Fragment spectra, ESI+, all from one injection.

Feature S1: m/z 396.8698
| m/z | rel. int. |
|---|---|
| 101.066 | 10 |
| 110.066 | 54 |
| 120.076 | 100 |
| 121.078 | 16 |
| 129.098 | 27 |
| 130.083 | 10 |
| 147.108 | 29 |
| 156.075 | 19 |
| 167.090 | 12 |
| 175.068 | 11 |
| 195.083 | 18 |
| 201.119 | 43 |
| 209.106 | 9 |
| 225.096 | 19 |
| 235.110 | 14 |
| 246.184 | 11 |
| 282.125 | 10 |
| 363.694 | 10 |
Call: Formula: undetermined. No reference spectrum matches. Elutes at 178 s.

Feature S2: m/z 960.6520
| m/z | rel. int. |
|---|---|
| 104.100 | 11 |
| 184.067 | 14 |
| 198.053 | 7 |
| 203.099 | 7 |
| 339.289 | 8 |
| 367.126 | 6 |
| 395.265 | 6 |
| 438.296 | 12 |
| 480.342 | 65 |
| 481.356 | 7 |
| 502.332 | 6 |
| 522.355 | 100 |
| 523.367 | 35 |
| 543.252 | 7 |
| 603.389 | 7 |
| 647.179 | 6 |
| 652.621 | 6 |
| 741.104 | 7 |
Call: Ion formula probably C51H95NO13P+. Some main peaks are unassigned, so the spectrum may be mixed. Elutes at 414 s.

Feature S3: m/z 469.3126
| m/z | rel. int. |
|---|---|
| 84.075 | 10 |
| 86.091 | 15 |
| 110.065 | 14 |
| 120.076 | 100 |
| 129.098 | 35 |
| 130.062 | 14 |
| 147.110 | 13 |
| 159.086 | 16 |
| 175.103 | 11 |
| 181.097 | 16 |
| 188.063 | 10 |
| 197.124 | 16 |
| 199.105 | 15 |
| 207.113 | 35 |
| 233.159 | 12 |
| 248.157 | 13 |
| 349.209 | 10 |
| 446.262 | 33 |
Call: Formula: undetermined. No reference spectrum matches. Elutes at 207 s.

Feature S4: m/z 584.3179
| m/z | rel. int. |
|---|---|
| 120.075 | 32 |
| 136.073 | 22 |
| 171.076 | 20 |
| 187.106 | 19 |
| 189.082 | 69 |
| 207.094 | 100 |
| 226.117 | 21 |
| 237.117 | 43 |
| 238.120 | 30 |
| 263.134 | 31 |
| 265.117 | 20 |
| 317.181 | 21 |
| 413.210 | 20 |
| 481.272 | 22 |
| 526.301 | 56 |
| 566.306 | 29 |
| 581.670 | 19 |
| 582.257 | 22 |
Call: Precursor loses H2O to 566.306. Fragments with one fitting formula: 171.076 C7H11N2O3+. Formula: undetermined. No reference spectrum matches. Elutes at 228 s.

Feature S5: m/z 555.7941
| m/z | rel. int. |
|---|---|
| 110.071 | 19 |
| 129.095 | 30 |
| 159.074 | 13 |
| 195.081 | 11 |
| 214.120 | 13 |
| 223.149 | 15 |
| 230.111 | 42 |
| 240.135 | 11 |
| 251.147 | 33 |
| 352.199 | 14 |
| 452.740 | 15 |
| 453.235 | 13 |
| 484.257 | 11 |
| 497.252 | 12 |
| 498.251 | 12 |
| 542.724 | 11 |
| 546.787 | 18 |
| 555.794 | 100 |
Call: Fragments with one fitting formula: 110.071 C5H8N3+. Often a marker: 110.071 (histidine immonium); isomers are possible. Formula: undetermined. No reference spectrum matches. Elutes at 169 s.

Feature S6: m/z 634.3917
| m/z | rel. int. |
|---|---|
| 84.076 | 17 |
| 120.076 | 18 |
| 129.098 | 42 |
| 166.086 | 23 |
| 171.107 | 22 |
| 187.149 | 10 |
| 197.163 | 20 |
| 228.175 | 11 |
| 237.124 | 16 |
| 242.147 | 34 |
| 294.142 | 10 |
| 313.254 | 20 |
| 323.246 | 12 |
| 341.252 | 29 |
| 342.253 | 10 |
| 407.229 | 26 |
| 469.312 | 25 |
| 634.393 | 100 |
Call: Ion formula probably C31H52N7O7+. Estimated probability 0.60. Elutes at 205 s.
Peaks:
- 634.393 precursor
- 469.312 C22H41N6O5+
- 341.252 C15H31N7O2+•
- 323.246 C19H33NO3+•
- 242.147 C9H18N6O2+•
- 187.149 C14H19+
- 166.086 C9H12NO2+
- 120.076 C3H10N3O2+

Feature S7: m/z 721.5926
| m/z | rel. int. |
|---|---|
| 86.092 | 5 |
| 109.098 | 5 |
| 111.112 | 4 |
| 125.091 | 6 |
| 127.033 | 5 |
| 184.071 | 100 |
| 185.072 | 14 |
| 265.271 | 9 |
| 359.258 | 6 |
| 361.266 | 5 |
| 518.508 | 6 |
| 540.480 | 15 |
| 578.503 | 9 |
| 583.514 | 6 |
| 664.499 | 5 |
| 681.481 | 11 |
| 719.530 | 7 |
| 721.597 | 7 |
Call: Ion formula probably C40H83NO7P+. What was isolated is the M+1 isotope of that ion. Elutes at 647 s.

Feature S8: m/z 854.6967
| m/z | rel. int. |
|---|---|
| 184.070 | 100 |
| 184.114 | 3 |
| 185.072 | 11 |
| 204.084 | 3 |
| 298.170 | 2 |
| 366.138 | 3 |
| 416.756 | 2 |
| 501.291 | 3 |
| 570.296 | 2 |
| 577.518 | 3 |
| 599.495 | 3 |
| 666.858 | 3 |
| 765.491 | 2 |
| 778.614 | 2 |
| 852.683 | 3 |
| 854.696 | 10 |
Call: Ion formula probably C50H97NO7P+. A better scan would help confirm this. Elutes at 466 s.

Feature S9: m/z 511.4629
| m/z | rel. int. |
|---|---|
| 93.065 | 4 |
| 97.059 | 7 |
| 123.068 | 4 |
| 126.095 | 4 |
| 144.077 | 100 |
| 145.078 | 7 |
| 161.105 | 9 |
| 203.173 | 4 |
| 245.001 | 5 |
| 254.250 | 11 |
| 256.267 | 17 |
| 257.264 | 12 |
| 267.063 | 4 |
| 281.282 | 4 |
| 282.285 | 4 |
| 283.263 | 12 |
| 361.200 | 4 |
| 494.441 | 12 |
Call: Ion formula probably C34H59N2O+. Some main peaks are unassigned, so the spectrum may be mixed. Elutes at 722 s.

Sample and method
Organism: Homo sapiens
MS platform: maXis
Study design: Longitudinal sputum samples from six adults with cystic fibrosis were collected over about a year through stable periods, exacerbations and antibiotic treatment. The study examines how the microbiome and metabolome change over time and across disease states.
Clinical group: cystic fibrosis
Extract: ethyl acetate and methanol
Material: sputum
Method: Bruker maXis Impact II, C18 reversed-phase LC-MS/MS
Dataset: Longitudinal CF Sputum Samples
MassIVE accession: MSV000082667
